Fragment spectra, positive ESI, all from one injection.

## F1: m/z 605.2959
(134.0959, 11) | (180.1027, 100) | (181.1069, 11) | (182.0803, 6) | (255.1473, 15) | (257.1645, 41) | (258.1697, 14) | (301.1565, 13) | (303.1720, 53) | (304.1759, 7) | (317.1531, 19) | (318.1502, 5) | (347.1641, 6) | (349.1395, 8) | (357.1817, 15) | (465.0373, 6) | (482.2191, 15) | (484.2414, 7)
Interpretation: Likely formula C33H40N4O7 ([M+H]+, ion C33H41N4O7+). Confidence 0.80. tR 4.3 min.
Annotated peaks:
  482.2191 = C27H32NO7+ loss of C6H9N3
  357.1817 = C20H25N2O4+
  349.1395 = C17H21N2O6+
  347.1641 = C23H23O3+
  317.1531 = C22H21O2+
  303.1720 = C20H21N3+•
  301.1565 = C20H19N3+•
  257.1645 = C16H21N2O+
  255.1473 = C13H21NO4+•
  180.1027 = C10H14NO2+
  134.0959 = C9H12N+

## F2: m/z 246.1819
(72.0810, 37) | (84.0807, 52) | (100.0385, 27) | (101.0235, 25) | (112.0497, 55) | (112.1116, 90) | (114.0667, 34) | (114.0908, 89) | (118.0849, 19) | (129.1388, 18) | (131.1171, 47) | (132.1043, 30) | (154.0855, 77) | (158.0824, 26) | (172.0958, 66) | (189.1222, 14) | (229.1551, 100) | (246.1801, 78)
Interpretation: [M+H]+ of C11H23N3O3, probably N8-succinylspermidine, NCCCNCCCCNC(=O)CCC(=O)O. Confidence 0.74. tR 0.2 min.
Chance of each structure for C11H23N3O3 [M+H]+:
  0.74 N8-succinylspermidine, NCCCNCCCCNC(=O)CCC(=O)O
  0.26 something else
Annotated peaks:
  246.1801 = C11H24N3O3+ (precursor)
  229.1551 = C11H21N2O3+ loss of NH3
  154.0855 = C8H12NO2+ loss of C3H12N2O
  131.1171 = C6H15N2O+ loss of C5H9NO2
  129.1388 = C7H17N2+ (piece *CCCCNCCCN)
  114.0908 = C6H12NO+ loss of C5H12N2O2
  114.0667 = C4H8N3O+ loss of C7H16O2
  112.1116 = C7H14N+ loss of C4H10N2O3
  112.0497 = C4H6N3O+ loss of C7H18O2
  101.0235 = C4H5O3+ (piece *C(=O)CCC(=O)O)
  100.0385 = C4H6NO2+ loss of C7H18N2O
  84.0807 = C5H10N+ loss of C6H14N2O3
  72.0810 = C4H10N+ loss of C7H14N2O3

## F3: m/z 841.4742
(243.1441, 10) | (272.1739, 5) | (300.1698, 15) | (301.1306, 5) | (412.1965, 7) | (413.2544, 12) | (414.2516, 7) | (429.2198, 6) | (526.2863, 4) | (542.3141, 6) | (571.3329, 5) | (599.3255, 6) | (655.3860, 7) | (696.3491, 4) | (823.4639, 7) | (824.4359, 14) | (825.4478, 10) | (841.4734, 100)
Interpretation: Mass differences fit H2O to 823.4639. tR 4.8 min.

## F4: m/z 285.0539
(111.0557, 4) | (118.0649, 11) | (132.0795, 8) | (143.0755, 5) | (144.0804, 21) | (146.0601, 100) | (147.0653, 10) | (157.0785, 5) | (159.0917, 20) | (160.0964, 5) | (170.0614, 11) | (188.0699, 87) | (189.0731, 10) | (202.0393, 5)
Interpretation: [M+H]+ of C11H12N2O5S, probably 3-(1H-indol-3-yl)-2-(sulfoamino)propanoic acid, O=C(O)C(Cc1c[nH]c2ccccc12)NS(=O)(=O)O. Confidence 0.73. tR 0.7 min.
Chance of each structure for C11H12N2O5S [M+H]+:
  0.73 3-(1H-indol-3-yl)-2-(sulfoamino)propanoic acid, O=C(O)C(Cc1c[nH]c2ccccc12)NS(=O)(=O)O
  0.27 something else
Annotated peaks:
  188.0699 = C11H10NO2+ (piece *C(Cc1c[nH]c2ccccc12)C(=O)O)
  159.0917 = C10H11N2+ tryptophan immonium
  146.0601 = C9H8NO+ loss of C2H5NO4S
  144.0804 = C10H10N+ loss of CH3NO5S
  118.0649 = C8H8N+ (piece *c1c[nH]c2ccccc12)
  111.0557 = C5H7N2O+ loss of C6H6O4S

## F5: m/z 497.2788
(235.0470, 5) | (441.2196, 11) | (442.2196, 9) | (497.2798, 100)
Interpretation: The ion is C28H43NaO4P+. Another ion of the same compound would help confirm this. tR 8.3 min.

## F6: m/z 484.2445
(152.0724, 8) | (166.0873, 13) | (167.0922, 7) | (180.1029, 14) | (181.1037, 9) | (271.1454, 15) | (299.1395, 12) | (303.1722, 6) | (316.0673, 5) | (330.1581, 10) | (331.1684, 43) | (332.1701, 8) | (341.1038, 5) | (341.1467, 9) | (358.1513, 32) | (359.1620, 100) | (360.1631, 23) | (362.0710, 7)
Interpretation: The ion is C26H34N3O6+. A better scan would help confirm this. tR 4.4 min.

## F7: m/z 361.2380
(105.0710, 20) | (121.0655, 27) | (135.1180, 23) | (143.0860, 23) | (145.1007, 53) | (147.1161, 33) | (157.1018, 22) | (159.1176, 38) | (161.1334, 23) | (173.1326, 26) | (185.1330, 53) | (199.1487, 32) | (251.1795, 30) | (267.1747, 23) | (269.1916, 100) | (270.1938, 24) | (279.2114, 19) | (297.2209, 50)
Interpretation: Likely formula C22H32O4 ([M+H]+, ion C22H33O4+). Confidence 0.88. tR 5.2 min.
Chance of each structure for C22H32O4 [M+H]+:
  0.10 9alpha-hydroxy-3-oxo-23,24-bisnorchol-4-en-22-oate, CC(C(=O)O)C1CCC2C3CCC4=CC(=O)CCC4(C)C3(O)CCC12C
  0.05 CC1CC2C3CCC4=CC(=O)CCC4(C)C3CCC2(C)C1C(O)C(=O)O
  0.05 CC(C(=O)O)C1CCC2C3CCC4=CC(=O)CCC4(C)C3CC(O)C12C (in silico)
  0.04 CC(C(=O)O)C1(O)CCC2C3CCC4=CC(=O)CCC4(C)C3CCC21C
  0.76 something else
Annotated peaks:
  297.2209 = C21H29O+ loss of CH2O2 + H2O
  279.2114 = C21H27+ loss of CH6O4
  267.1747 = C19H23O+ loss of C3H10O3
  251.1795 = C19H23+ loss of C3H10O4
  199.1487 = C15H19+ loss of C7H14O4
  185.1330 = C14H17+ loss of C8H16O4
  173.1326 = C13H17+ loss of C9H16O4
  161.1334 = C12H17+
  159.1176 = C12H15+
  157.1018 = C12H13+
  147.1161 = C11H15+
  145.1007 = C11H13+
  143.0860 = C11H11+
  121.0655 = C8H9O+

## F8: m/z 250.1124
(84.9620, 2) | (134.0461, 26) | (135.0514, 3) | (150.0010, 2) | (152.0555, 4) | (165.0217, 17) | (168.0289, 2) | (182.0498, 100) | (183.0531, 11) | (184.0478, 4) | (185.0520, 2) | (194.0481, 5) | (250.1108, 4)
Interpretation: Tentative formulas, best first: C11H16N5S+ (40% of fragment height). Mass differences fit C5H8 to 182.0498. By mass alone: 134.0461 C5H4N5+. tR 4.4 min.

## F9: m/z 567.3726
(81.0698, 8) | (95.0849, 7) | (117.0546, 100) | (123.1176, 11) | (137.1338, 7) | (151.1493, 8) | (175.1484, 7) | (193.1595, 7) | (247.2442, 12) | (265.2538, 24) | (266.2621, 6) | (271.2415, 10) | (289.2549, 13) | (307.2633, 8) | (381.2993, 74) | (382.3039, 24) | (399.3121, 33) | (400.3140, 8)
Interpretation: By mass alone: 117.0546 C5H9O3+, 81.0698 C6H9+. tR 4.7 min.

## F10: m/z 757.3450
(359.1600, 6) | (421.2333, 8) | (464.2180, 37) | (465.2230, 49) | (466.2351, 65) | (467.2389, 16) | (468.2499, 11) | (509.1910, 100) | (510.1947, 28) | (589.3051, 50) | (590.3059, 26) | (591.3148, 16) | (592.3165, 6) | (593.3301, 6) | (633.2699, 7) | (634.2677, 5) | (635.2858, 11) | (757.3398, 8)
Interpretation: Tentative formulas, best first: C41H49N4O10+ (98% of fragment height). tR 4.2 min.

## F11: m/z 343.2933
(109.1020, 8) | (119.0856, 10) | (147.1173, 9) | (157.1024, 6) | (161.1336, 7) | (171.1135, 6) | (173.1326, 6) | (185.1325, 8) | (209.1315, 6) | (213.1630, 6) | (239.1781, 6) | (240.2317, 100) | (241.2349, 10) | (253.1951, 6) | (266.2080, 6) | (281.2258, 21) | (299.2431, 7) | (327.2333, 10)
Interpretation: By mass alone: 119.0856 C9H11+. tR 5.2 min.

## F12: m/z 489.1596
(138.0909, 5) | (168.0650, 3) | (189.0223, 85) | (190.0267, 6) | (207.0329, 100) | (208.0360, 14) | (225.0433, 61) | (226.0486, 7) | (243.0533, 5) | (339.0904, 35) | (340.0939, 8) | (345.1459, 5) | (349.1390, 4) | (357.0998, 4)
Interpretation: Reads as siloxane background ion. Confidence 0.95. tR 3.9 min.

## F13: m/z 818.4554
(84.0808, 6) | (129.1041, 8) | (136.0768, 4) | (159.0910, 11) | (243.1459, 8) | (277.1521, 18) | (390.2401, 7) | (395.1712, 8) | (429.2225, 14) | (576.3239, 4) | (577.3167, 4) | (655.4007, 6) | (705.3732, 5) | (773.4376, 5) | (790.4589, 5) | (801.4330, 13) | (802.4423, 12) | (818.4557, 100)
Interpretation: Mass differences fit CO to 790.4589. By mass alone: 84.0808 C5H10N+. Commonly read as 84.0808 (lysine or pipecolate immonium), though other structures fit. tR 4.5 min.

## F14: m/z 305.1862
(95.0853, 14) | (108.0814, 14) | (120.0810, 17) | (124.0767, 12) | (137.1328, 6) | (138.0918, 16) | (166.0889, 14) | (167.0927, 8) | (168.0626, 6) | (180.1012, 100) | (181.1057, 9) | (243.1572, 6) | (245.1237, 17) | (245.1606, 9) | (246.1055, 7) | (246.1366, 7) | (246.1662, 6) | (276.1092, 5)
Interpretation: Ion formula probably C17H25N2O3+. Confidence 0.69. tR 3.7 min.
Annotated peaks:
  180.1012 = C10H14NO2+ loss of C7H11NO
  138.0918 = C8H12NO+ loss of C9H13NO2
  137.1328 = C10H17+ loss of C7H8N2O3
  124.0767 = C7H10NO+ loss of C10H15NO2
  120.0810 = C8H10N+ loss of C9H15NO3
  108.0814 = C7H10N+ loss of C10H15NO3
  95.0853 = C7H11+

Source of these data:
Source: Acinonyx jubatus
Mass spectrometer: maXis
Preparation in this study: Dried stool extracted with 50% methanol, homogenized, centrifuged; UHPLC Kinetex C18 with water/acetonitrile 0.1% formic acid gradient; maXis Q-TOF, positive ESI, data-dependent MS/MS.
Study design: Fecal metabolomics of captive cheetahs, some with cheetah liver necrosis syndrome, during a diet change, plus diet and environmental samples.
This injection: time: day 3 of diet change; health: healthy; material: feces
Title: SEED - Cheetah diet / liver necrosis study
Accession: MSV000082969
